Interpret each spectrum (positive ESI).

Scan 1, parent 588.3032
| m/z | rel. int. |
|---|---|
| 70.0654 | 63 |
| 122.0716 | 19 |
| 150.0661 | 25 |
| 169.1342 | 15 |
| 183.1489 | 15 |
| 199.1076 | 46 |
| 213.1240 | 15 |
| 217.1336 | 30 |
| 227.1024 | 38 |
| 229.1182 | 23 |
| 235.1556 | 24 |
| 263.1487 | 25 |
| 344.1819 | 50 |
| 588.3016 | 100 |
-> Main product ions: 344.1819 C15H26N3O6+, 263.1487 C12H23O6+, 227.1024 C10H15N2O4+, 217.1336 C13H17N2O+, 199.1076 C9H15N2O3+, 70.0654 C4H8N+. Likely formula C29H41N5O8 ([M+H]+, ion C29H42N5O8+). Class: Polypeptides. RT 283 s.
Possible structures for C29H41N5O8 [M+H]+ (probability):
  CC(C)C(NC(=O)C(CCC(=O)O)NC(=O)C1CCCN1C(=O)C(Cc1ccccc1)NC(=O)C1CCCN1)C(=O)O (in silico) 17%
  CC(C)C(NC(=O)C(CCC(=O)O)NC(=O)C1CCCN1C(=O)C1CCCN1C(=O)C(N)Cc1ccccc1)C(=O)O (in silico) 5%
  none of these 78%

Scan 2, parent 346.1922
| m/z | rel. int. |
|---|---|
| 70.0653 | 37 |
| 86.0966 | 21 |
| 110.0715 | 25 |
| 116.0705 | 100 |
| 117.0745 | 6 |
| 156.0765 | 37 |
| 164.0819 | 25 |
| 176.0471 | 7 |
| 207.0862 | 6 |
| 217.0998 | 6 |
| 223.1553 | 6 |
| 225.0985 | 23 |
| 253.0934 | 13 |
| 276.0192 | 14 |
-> By mass alone: 156.0765 C6H10N3O2+, 116.0705 C5H10NO2+, 86.0966 C5H12N+, 70.0653 C4H8N+. Often a marker: 86.0966 (leucine or isoleucine immonium), 70.0653 (proline immonium); isomers are possible. Formula candidates: C19H25FN3O2+, score 0.16. RT 284 s.

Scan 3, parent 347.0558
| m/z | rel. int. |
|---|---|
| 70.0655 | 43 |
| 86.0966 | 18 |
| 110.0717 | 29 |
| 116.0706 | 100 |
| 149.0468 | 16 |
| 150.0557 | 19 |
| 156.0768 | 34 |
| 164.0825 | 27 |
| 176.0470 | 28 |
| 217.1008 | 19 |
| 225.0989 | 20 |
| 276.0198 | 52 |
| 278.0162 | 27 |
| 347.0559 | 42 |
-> By mass alone: 116.0706 C5H10NO2+, 86.0966 C5H12N+, 70.0655 C4H8N+. Often a marker: 86.0966 (leucine or isoleucine immonium), 70.0655 (proline immonium); isomers are possible. RT 287 s.

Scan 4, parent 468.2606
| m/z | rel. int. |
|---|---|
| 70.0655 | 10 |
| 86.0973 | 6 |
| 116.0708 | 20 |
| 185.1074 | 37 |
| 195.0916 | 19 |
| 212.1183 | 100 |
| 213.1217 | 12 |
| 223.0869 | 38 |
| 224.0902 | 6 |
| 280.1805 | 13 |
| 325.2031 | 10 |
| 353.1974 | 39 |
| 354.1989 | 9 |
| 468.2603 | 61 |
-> By mass alone: 116.0708 C5H10NO2+, 70.0655 C4H8N+. RT 287 s.

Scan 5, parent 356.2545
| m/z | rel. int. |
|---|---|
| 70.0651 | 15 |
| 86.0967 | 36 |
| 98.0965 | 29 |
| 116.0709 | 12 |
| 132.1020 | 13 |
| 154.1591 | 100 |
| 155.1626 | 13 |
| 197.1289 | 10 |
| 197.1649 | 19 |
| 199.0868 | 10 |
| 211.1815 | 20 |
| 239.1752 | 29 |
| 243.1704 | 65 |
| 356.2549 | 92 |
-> Likely formula C18H33N3O4 ([M+H]+, ion C18H34N3O4+). Class: Carboxylic acids and derivatives. RT 294 s.

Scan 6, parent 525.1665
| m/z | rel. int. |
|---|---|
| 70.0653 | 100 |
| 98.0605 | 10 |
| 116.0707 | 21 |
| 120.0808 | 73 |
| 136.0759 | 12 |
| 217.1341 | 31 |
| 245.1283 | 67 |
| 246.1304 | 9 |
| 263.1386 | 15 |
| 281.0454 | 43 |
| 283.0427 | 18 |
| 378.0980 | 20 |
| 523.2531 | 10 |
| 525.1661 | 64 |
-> By mass alone: 136.0759 C8H10NO+, 120.0808 C8H10N+, 116.0707 C5H10NO2+, 98.0605 C5H8NO+, 70.0653 C4H8N+. Often a marker: 120.0808 (phenylalanine immonium), 70.0653 (proline immonium); isomers are possible. Formula candidates: C18H29N4O14+, score 0.17. RT 296 s.

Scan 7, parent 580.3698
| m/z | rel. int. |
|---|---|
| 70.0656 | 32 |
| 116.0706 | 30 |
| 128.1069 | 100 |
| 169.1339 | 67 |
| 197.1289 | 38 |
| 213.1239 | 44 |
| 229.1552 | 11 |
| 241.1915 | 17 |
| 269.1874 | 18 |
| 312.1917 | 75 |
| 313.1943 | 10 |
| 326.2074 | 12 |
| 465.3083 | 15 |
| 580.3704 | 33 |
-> By mass alone: 169.1339 C9H17N2O+, 128.1069 C7H14NO+, 116.0706 C5H10NO2+, 70.0656 C4H8N+. Often a marker: 70.0656 (proline immonium); isomers are possible. Formula candidates: C29H50N5O7+, score 0.23. RT 299 s.

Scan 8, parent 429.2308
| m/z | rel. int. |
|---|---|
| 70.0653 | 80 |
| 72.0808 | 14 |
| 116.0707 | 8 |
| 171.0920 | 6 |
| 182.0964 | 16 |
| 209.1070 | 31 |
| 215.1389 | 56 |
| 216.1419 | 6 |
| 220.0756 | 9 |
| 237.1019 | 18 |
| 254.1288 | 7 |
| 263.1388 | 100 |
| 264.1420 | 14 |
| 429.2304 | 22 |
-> By mass alone: 171.0920 C11H11N2+, 116.0707 C5H10NO2+, 72.0808 C4H10N+, 70.0653 C4H8N+. Often a marker: 70.0653 (proline immonium); isomers are possible. RT 301 s.

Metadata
Sample origin: Burkholderia
Instrument: impact
Sample metadata: strain: Burkholderia multivorans CF-1; medium: LB; time: 24 h; extract: solid-phase extraction
Data set: Burkholderia trimethoprim LB
